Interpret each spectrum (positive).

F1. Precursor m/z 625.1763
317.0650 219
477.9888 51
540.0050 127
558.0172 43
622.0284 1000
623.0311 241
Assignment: Ion formula C28H33O16+; adduct and structure open. Some main peaks are unassigned, so the spectrum may be mixed. Retention time: 241 s.

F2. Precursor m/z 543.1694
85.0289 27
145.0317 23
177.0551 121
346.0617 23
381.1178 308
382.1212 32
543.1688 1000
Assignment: Likely formula C22H32O14 ([M+Na]+, ion C22H32NaO14+). A better scan would help confirm this. Confidence 0.86. Retention time: 181 s.
Annotated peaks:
543.1688 C22H32NaO14+ precursor
381.1178 C18H21O9+ (C4H11NaO5 lost)
177.0551 C10H9O3+
85.0289 C4H5O2+

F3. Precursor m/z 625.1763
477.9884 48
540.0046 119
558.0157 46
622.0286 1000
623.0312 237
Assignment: Ion formula C28H33O16+; adduct and structure open. Some main peaks are unassigned, so the spectrum may be mixed. Retention time: 214 s.

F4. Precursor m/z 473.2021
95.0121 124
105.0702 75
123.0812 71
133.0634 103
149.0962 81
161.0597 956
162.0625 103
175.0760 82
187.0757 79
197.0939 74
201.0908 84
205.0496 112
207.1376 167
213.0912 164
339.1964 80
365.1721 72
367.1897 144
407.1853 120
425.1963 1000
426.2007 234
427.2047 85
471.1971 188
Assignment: Ion formula C22H33O11+; adduct and structure open. A better scan would help confirm this. Some main peaks are unassigned, so the spectrum may be mixed. Retention time: 224 s.

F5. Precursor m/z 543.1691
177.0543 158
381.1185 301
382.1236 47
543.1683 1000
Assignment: Likely formula C22H32O14 ([M+Na]+, ion C22H32NaO14+). A better scan would help confirm this. Confidence 0.85. Retention time: 171 s.
Annotated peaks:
543.1683 C22H32NaO14+ precursor
381.1185 C18H21O9+ (C4H11NaO5 lost)
177.0543 C10H9O3+

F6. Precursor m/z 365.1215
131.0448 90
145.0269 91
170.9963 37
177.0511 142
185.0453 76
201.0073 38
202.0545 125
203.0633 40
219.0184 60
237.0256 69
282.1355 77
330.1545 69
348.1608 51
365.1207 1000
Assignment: Ion formula C16H22NaO8+; adduct and structure open. A better scan would help confirm this. Retention time: 108 s.

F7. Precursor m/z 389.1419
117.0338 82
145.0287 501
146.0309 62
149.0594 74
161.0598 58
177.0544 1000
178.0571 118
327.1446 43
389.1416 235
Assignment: Likely formula C15H26O10 ([M+Na]+, ion C15H26NaO10+). Confidence 0.83. Retention time: 160 s.
Annotated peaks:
389.1416 C15H26NaO10+ precursor
177.0544 C10H9O3+
161.0598 C10H9O2+
149.0594 C9H9O2+
145.0287 C9H5O2+
117.0338 C8H5O+

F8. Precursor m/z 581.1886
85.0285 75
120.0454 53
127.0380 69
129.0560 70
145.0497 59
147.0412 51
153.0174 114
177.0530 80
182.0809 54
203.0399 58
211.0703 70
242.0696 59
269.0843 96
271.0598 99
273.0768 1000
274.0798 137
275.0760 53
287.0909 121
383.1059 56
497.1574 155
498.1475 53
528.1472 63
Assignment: Ion formula probably C27H33O14+. Likely class: Flavonoids. Confidence 0.84. Retention time: 237 s.
Annotated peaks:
287.0909 C16H15O5+
275.0760 C11H15O8+
273.0768 C15H13O5+
271.0598 C15H11O5+
203.0399 C4H11O9+
153.0174 C7H5O4+
145.0497 C6H9O4+
127.0380 C6H7O3+
85.0285 C4H5O2+

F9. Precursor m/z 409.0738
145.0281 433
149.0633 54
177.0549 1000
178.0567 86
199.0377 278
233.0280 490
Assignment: Likely O-Feruloylgalactaric acid, COc1cc(C=CC(=O)OC(C(=O)O)C(O)C(O)C(O)C(=O)O)ccc1O (C16H18O11, [M+Na]+). Likely class: Organooxygen compounds. Confidence 0.85. Retention time: 156 s.
Chance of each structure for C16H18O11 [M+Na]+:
O-Feruloylgalactaric acid, COc1cc(C=CC(=O)OC(C(=O)O)C(O)C(O)C(O)C(=O)O)ccc1O, p=0.85
not listed, p=0.15
Annotated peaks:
233.0280 C8H9O8+ (C8H9NaO3 lost)
177.0549 C10H9O3+ feruloyl acylium
145.0281 C9H5O2+

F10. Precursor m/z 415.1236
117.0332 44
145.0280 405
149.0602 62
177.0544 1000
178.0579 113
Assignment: Likely formula C18H22O11 ([M+H]+, ion C18H23O11+). Another ion of the same compound would help confirm this. Confidence 0.87. Retention time: 229 s.
Annotated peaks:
177.0544 C10H9O3+
149.0602 C9H9O2+
145.0280 C9H5O2+
117.0332 C8H5O+

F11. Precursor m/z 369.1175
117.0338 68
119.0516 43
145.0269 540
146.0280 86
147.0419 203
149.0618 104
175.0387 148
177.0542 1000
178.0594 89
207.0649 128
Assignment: Likely formula C17H20O9 ([M+H]+, ion C17H21O9+). A better scan would help confirm this. Confidence 0.89. Retention time: 144 s.
Annotated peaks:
207.0649 C11H11O4+ (C6H10O5 lost)
177.0542 C10H9O3+ (C7H12O6 lost)
175.0387 C10H7O3+ (C7H14O6 lost)
117.0338 C8H5O+

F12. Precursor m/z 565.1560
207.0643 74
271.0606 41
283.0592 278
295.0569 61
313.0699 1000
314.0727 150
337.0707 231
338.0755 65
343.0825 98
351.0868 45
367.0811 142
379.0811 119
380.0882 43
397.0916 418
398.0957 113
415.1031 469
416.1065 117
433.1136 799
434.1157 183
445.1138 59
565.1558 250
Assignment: Tentatively O=c1cc(-c2ccc(O)cc2)oc2c(C3OC(CO)C(O)C(O)C3OC3OC(CO)C(O)C3O)c(O)cc(O)c12 or a related isomer (C26H28O14, [M+H]+). Likely class: Flavonoids. Confidence 0.52. Retention time: 224 s.
Chance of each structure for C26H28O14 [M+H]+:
Isovitexin 2''-O-arabinoside, O=c1cc(-c2ccc(O)cc2)oc2cc(O)c(C3OC(CO)C(O)C(O)C3OC3OCC(O)C(O)C3O)c(O)c12, p=0.10
O=c1cc(-c2ccc(O)cc2)oc2c(C3OC(CO)C(O)C(O)C3OC3OCC(O)C(O)C3O)c(O)cc(O)c12, p=0.06
O=c1cc(-c2ccc(O)cc2)oc2c(C3OC(CO)C(O)C(O)C3OC3OC(CO)C(O)C3O)c(O)cc(O)c12, p=0.04
not listed, p=0.80
Annotated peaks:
565.1558 C26H29O14+ precursor
445.1138 C22H21O10+ (C4H8O4 lost)
433.1136 C21H21O10+ (C5H8O4 lost)
415.1031 C21H19O9+ (C5H10O5 lost)
397.0916 C21H17O8+ (C5H12O6 lost)
367.0811 C20H15O7+ (C6H14O7 lost)
351.0868 C20H15O6+
343.0825 C18H15O7+
337.0707 C19H13O6+
313.0699 C17H13O6+
283.0592 C16H11O5+
271.0606 C15H11O5+
207.0643 C11H11O4+

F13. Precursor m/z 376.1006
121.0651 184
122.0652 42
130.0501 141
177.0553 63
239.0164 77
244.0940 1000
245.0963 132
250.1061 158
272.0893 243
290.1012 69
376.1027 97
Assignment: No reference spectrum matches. Formula: undetermined. Fragments with one fitting formula: 130.0501 C5H8NO3+, 121.0651 C8H9O+. Retention time: 181 s.

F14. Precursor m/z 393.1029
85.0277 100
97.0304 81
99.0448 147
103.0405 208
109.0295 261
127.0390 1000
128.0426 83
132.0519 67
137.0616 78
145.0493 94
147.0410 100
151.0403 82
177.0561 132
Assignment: Ion formula probably C15H21O12+. A better scan would help confirm this. Confidence 0.77. Retention time: 199 s.
Annotated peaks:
145.0493 C6H9O4+
127.0390 C6H7O3+
99.0448 C5H7O2+
85.0277 C4H5O2+

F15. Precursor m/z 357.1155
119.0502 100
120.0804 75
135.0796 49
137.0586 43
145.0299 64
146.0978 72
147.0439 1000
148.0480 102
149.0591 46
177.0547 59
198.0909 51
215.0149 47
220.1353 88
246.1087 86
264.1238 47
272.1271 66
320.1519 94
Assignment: Ion formula probably C14H22NaO9+. A better scan would help confirm this. Confidence 0.77. Retention time: 208 s.
Annotated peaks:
177.0547 C10H9O3+ (C4H13NaO6 lost)
149.0591 C9H9O2+
147.0439 C9H7O2+
135.0796 C9H11O+

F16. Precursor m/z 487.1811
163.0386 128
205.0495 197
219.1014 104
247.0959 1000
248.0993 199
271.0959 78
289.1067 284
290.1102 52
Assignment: Likely formula C22H30O12 ([M+H]+, ion C22H31O12+). Confidence 0.82. Retention time: 212 s.
Chance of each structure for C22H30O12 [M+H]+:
CC(C)(O)CC(O)Oc1c(CCC(=O)O)c(OC2OC(CO)C(O)C(O)C2O)cc2occc12, p=0.12
CC(C)(O)C(O)COc1c(OC2OC(CO)C(O)C(O)C2O)c(CCC(=O)O)cc2ccoc12 (in silico), p=0.06
not listed, p=0.82
Annotated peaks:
289.1067 C16H17O5+ (C6H14O7 lost)
247.0959 C14H15O4+
219.1014 C13H15O3+
205.0495 C11H9O4+
163.0386 C9H7O3+

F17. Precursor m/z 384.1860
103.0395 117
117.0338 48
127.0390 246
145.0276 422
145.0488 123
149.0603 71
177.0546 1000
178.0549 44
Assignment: Likely formula C15H26O10 ([M+NH4]+, ion C15H30NO10+). Another ion of the same compound would help confirm this. Confidence 0.80. Retention time: 162 s.
Annotated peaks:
177.0546 C10H9O3+
149.0603 C9H9O2+
145.0488 C6H9O4+
145.0276 C9H5O2+
127.0390 C6H7O3+
117.0338 C8H5O+
103.0395 C4H7O3+

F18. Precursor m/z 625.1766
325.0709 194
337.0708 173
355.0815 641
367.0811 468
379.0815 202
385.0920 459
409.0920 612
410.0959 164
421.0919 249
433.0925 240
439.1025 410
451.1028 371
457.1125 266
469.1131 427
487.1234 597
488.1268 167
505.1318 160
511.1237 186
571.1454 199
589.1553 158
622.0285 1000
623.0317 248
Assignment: Ion formula C28H33O16+; adduct and structure open. Retention time: 210 s.

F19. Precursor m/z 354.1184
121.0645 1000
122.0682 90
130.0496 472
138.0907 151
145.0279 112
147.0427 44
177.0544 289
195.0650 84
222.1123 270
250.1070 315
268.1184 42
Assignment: Ion formula probably C16H20NO8+. Confidence 0.58. Retention time: 177 s.
Annotated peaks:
268.1184 C13H18NO5+ (C3H2O3 lost)
250.1070 C13H16NO4+ (C3H4O4 lost)
222.1123 C12H16NO3+ (C4H4O5 lost)
195.0650 C10H11O4+ (C6H9NO4 lost)
177.0544 C10H9O3+ (C6H11NO5 lost)
145.0279 C9H5O2+
138.0907 C8H12NO+
130.0496 C5H8NO3+
121.0645 C8H9O+

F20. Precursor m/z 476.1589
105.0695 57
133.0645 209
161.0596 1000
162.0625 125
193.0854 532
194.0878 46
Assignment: Ion formula probably C20H30NO10S+. Confidence 0.69. Retention time: 101 s.
Annotated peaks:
193.0854 C11H13O3+
161.0596 C10H9O2+
133.0645 C9H9O+
105.0695 C8H9+

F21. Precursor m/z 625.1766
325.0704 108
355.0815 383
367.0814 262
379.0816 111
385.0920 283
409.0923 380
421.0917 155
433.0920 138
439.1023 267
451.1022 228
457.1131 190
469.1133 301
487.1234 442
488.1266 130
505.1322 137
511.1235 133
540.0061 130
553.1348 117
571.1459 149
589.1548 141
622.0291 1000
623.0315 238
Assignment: Ion formula C28H33O16+; adduct and structure open. Some main peaks are unassigned, so the spectrum may be mixed. Retention time: 208 s.

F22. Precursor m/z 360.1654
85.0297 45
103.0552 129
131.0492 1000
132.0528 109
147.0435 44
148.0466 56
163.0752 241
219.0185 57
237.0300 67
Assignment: Likely coniferin, COc1cc(C=CCO)ccc1OC1OC(CO)C(O)C(O)C1O or a close isomer (C16H22O8, [M+NH4]+). Confidence 0.76. Retention time: 108 s.
Chance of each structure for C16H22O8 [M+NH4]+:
coniferin, COc1cc(C=CCO)ccc1OC1OC(CO)C(O)C(O)C1O, p=0.39
COc1cc(C=CCOC2OC(CO)C(O)C(O)C2O)ccc1O, p=0.08
not listed, p=0.53
Annotated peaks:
163.0752 C10H11O2+ (C6H15NO6 lost)
147.0435 C9H7O2+
131.0492 C9H7O+

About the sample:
Source given for the study: food metagenome
MS platform: maXis
Extract: ethanol
Material: food and beverage
Method: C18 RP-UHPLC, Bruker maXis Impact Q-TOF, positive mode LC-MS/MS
Dataset: Global Foodomics dataset 3500
